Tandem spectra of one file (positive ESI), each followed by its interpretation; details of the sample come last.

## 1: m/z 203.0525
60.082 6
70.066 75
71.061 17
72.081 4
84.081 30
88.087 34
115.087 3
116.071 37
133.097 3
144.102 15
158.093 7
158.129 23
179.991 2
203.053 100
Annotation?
Not annotated. Retention 14 s.

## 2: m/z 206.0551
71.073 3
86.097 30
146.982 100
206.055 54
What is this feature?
[M+Na]+ of C5H14NO4P, probably Phosphocholine, C[N+](C)(C)CCOP(=O)([O-])O. Class: Organic phosphoric acids and derivatives. Retention 15 s.
Assigned peaks: 86.097 = C5H12N+; 146.982 = C2H5NaO4P+ (loss of C3H9N); 206.055 = C5H14NNaO4P+ (precursor)
Ranked candidates for C5H14NO4P [M+Na]+: 0.90 Phosphocholine, C[N+](C)(C)CCOP(=O)([O-])O; 0.10 not listed

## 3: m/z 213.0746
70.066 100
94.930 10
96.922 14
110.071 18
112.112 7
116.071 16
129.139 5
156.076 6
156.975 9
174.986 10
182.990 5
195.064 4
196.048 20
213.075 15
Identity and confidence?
Tentatively Arginine, NC(N)=NCCCC(N)C(=O)O (C6H14N4O2, [M+K]+). Class: Carboxylic acids and derivatives. Retention 15 s.
Assigned peaks: 70.066 = C4H8N+; 110.071 = C5H8N3+; 116.071 = C5H10NO2+ (loss of CH4KN3); 156.076 = C6H10N3O2+ (loss of H4KN); 196.048 = C6H11KN3O2+ (loss of NH3); 213.075 = C6H14KN4O2+ (precursor)
Ranked candidates for C6H14N4O2 [M+K]+: 0.58 Arginine, NC(N)=NCCCC(N)C(=O)O; 0.42 not listed

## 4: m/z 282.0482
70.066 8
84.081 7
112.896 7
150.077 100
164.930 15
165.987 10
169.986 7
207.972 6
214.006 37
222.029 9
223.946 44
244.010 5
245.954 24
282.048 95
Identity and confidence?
By mass alone: 70.066 C4H8N+. Retention 15 s.

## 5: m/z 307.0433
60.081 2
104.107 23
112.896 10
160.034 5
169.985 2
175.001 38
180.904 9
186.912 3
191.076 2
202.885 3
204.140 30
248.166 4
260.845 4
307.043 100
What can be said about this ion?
Losses from the precursor: C5H8O4 to 175.001. By mass alone: 104.107 C5H14NO+, 60.081 C3H10N+. Retention 16 s.

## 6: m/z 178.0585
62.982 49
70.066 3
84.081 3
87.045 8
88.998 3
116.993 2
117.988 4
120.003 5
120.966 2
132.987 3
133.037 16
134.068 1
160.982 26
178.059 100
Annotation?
Ion formula C6H9N3NaO2+; adduct and structure open. Retention 17 s.

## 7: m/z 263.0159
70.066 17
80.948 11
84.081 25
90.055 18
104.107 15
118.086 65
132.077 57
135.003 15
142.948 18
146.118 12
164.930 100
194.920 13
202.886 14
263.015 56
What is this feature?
Likely inorganic or metal-containing ion. Retention 17 s.

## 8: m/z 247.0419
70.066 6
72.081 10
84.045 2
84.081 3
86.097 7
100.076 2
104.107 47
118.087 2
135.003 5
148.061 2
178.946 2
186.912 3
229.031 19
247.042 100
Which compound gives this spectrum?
Losses from the precursor: H2O to 229.031. Tentative formulas, best first: C5H15N2O5S2+ (75% of fragment height). Retention 17 s.

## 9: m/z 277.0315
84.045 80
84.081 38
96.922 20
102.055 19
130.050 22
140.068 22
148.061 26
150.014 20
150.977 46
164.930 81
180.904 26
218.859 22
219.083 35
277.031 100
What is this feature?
Likely inorganic or metal-containing ion. A better scan would help confirm this. Retention 18 s.

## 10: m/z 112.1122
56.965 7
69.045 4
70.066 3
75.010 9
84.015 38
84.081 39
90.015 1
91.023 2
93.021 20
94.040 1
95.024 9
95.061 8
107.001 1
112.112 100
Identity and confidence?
Ion formula C7H14N+; adduct and structure open. A better scan would help confirm this. Retention 18 s.

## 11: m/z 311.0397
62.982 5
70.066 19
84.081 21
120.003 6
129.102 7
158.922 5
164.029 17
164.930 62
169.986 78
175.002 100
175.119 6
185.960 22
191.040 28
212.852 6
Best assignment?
By mass alone: 84.081 C5H10N+, 70.066 C4H8N+. Retention 18 s.

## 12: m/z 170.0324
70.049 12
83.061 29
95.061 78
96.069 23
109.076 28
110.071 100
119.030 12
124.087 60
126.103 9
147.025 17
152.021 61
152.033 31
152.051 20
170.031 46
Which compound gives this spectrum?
Tentative composition C4H9KN3O2+. This ion alone may not settle the call. Retention 19 s.

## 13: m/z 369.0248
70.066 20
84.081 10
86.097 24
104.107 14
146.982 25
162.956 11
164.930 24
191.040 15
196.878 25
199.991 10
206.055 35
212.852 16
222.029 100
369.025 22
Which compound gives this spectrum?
By mass alone: 104.107 C5H14NO+, 86.097 C5H12N+, 84.081 C5H10N+, 70.066 C4H8N+. Retention 19 s.

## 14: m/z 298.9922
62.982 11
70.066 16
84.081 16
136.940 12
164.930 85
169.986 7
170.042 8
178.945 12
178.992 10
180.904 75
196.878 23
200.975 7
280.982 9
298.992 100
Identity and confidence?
Likely iron adduct ion: FeC13H11N2OS+. Retention 20 s.

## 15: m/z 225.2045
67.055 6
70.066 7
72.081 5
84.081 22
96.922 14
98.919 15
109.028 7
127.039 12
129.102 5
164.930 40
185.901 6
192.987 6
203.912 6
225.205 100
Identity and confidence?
Ion formula C10H26N4Na+; adduct and structure open. This ion alone may not settle the call. Retention 20 s.

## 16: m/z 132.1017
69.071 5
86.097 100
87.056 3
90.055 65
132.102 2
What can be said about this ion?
Tentatively Leucine, CC(C)CC(N)C(=O)O or a related isomer (C6H13NO2, [M+H]+). Class: Carboxylic acids and derivatives. Retention 20 s.
Assigned peaks: 69.071 = C5H9+ (loss of CH5NO2); 86.097 = C5H12N+ (loss of CH2O2); 90.055 = C3H8NO2+ (loss of C3H6); 132.102 = C6H14NO2+ (precursor)
Ranked candidates for C6H13NO2 [M+H]+: 0.55 Leucine, CC(C)CC(N)C(=O)O; 0.06 Isoleucine, CCC(C)C(N)C(=O)O; 0.39 not listed

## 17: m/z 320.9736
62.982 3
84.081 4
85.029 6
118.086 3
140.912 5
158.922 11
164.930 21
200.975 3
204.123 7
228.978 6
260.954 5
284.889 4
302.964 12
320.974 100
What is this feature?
Likely inorganic or metal-containing ion. Retention 22 s.

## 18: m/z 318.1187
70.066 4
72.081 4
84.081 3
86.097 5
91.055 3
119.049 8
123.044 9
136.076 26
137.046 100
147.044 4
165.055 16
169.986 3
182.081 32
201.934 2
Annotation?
By mass alone: 86.097 C5H12N+. Tentative formulas, best first: C14H24NO3S2+ (87% of fragment height). Retention 22 s.

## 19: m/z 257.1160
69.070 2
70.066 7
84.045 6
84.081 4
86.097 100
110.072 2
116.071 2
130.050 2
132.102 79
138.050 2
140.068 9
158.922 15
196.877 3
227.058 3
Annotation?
By mass alone: 86.097 C5H12N+, 84.045 C4H6NO+, 70.066 C4H8N+. Tentative formulas, best first: C8H21N2O5S+ (67% of fragment height). Retention 22 s.

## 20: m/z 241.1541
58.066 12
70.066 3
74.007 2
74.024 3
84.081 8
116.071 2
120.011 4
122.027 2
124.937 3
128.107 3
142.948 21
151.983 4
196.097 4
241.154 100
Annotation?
Tentative composition C12H21N2O3+. The call may need more than this one scan. Retention 25 s.
Assigned peaks: 58.066 = C3H8N+; 70.066 = C4H8N+; 74.024 = C2H4NO2+; 84.081 = C5H10N+; 116.071 = C5H10NO2+; 128.107 = C7H14NO+; 196.097 = C10H14NO3+ (loss of C2H7N); 241.154 = C12H21N2O3+ (precursor)

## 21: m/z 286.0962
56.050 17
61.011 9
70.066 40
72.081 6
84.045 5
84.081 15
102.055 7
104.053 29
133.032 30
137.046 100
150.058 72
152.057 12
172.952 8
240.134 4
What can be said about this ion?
By mass alone: 102.055 C4H8NO2+, 84.081 C5H10N+, 84.045 C4H6NO+, 72.081 C4H10N+, 70.066 C4H8N+, 56.050 C3H6N+. Retention 25 s.

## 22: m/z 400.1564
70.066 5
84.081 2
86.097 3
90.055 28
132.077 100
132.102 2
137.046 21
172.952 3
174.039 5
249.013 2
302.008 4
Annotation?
By mass alone: 90.055 C3H8NO2+, 70.066 C4H8N+. Retention 27 s.

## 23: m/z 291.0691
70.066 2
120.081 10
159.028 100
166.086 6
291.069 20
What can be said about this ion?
[M+Na]+ of C10H12N4O5, probably Inosine, O=c1nc[nH]c2c1ncn2C1OC(CO)C(O)C1O. Class: Purine nucleosides. Retention 28 s.
Assigned peaks: 120.081 = C8H10N+; 159.028 = C5H4N4NaO+; 166.086 = C9H12NO2+; 291.069 = C10H12N4NaO5+ (precursor)
Ranked candidates for C10H12N4O5 [M+Na]+: 0.84 Inosine, O=c1nc[nH]c2c1ncn2C1OC(CO)C(O)C1O; 0.16 not listed

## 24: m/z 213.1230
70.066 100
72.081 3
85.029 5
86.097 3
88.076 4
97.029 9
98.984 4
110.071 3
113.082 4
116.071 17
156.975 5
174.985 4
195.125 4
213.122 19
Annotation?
Tentatively Pro-Pro, O=C(O)C1CCCN1C(=O)C1CCCN1 or a related isomer (C10H16N2O3, [M+H]+). Class: Carboxylic acids and derivatives. Retention 28 s.
Assigned peaks: 70.066 = C4H8N+; 85.029 = C4H5O2+; 97.029 = C5H5O2+; 116.071 = C5H10NO2+ (loss of C5H7NO); 213.122 = C10H17N2O3+ (precursor)
Ranked candidates for C10H16N2O3 [M+H]+: 0.55 Pro-Pro, O=C(O)C1CCCN1C(=O)C1CCCN1; 0.45 not listed

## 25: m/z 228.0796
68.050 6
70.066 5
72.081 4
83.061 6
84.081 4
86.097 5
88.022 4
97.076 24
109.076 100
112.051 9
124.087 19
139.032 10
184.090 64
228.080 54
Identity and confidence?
C9H14N3O2S+; most likely C9H13N3O2S as [M+H]+. No structure assigned. Class: Carboxylic acids and derivatives. Retention 29 s.
Assigned peaks: 68.050 = C4H6N+; 70.066 = C4H8N+; 72.081 = C4H10N+; 83.061 = C4H7N2+; 86.097 = C5H12N+; 88.022 = C3H6NS+; 97.076 = C5H9N2+; 109.076 = C6H9N2+; 112.051 = C4H6N3O+; 124.087 = C6H10N3+; 139.032 = C6H7N2S+ (loss of C3H7NO2); 184.090 = C8H14N3S+ (loss of CO2); 228.080 = C9H14N3O2S+ (precursor)

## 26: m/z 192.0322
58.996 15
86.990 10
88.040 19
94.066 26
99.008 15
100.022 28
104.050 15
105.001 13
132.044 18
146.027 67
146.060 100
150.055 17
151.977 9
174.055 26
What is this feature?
C6H10NO4S+; most likely C6H9NO4S as [M+H]+. No structure assigned. Class: Carboxylic acids and derivatives. Retention 29 s.
Assigned peaks: 58.996 = C2H3S+; 86.990 = C3H3OS+; 88.040 = C3H6NO2+; 94.066 = C6H8N+ (loss of H2O4S); 99.008 = C4H3O3+ (loss of C2H7NOS); 100.022 = C4H6NS+ (loss of C2H4O4); 105.001 = C3H5O2S+ (loss of C3H5NO2); 146.027 = C5H8NO2S+ (loss of CH2O2)
Ranked candidates for C6H9NO4S [M+H]+: 0.30 2-(carboxymethyl)-1,3-thiazolidine-4-carboxylic acid, O=C(O)CC1NC(C(=O)O)CS1; 0.27 2-methyl-1,3-thiazolidine-2,4-dicarboxylic acid, CC1(C(=O)O)NC(C(=O)O)CS1; 0.05 thiomorpholine-3,5-dicarboxylic acid, O=C(O)C1CSCC(C(=O)O)N1; 0.38 not listed

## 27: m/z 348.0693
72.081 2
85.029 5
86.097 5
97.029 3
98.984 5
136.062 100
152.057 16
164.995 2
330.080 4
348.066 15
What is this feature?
[M+H]+ of C10H14N5O7P; probably 3'-AMP, Nc1ncnc2c1ncn2C1OC(CO)C(OP(=O)(O)O)C1O or a near isomer. Class: Purine nucleotides. Retention 30 s.
Assigned peaks: 85.029 = C4H5O2+; 86.097 = C5H12N+; 98.984 = H4O4P+
Ranked candidates for C10H14N5O7P [M+H]+: 0.44 3'-AMP, Nc1ncnc2c1ncn2C1OC(CO)C(OP(=O)(O)O)C1O; 0.14 2'-Adenylic acid, Nc1ncnc2c1ncn2C1OC(CO)C(O)C1OP(=O)(O)O; 0.05 adenosine 5'-monophosphate, Nc1ncnc2c1ncn2C1OC(COP(=O)(O)O)C(O)C1O; 0.37 not listed

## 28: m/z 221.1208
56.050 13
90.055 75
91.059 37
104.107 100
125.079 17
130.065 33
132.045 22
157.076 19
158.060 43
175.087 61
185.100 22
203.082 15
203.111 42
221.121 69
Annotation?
Ion formula C9H18NO5+; adduct and structure open. The selected precursor is its M+1 isotope peak. Retention 30 s.

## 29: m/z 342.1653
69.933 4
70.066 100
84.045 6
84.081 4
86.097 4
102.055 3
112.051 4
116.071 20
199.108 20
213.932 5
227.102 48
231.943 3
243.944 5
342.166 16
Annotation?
[M+H]+ of C15H23N3O6; probably Pro-Glu-Pro, O=C(O)CCC(NC(=O)C1CCCN1)C(=O)N1CCCC1C(=O)O or a near isomer. Class: Polypeptides. Retention 30 s.
Assigned peaks: 70.066 = C4H8N+; 84.045 = C4H6NO+; 84.081 = C5H10N+; 86.097 = C5H12N+; 112.051 = C4H6N3O+; 116.071 = C5H10NO2+; 199.108 = C9H15N2O3+; 227.102 = C10H15N2O4+; 342.166 = C15H24N3O6+ (precursor)
Ranked candidates for C15H23N3O6 [M+H]+: 0.71 Pro-Glu-Pro, O=C(O)CCC(NC(=O)C1CCCN1)C(=O)N1CCCC1C(=O)O; 0.29 not listed

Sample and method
Organism: Golden Syrian hamster
Mass spectrometer: Q Exactive Plus
Study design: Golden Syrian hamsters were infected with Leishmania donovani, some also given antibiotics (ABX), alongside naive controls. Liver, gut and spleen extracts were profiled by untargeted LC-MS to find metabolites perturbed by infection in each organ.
Preparation in this study: Tissue homogenized in water, then 50% methanol; pellet extracted with dichloromethane:methanol 3:1; extracts combined. Thermo Vanquish UHPLC, Kinetex C8 column, Q Exactive Plus, positive mode MS/MS.
Health: uninfected
Method: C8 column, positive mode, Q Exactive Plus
Treatment: no antibiotics
Material: gut
Title: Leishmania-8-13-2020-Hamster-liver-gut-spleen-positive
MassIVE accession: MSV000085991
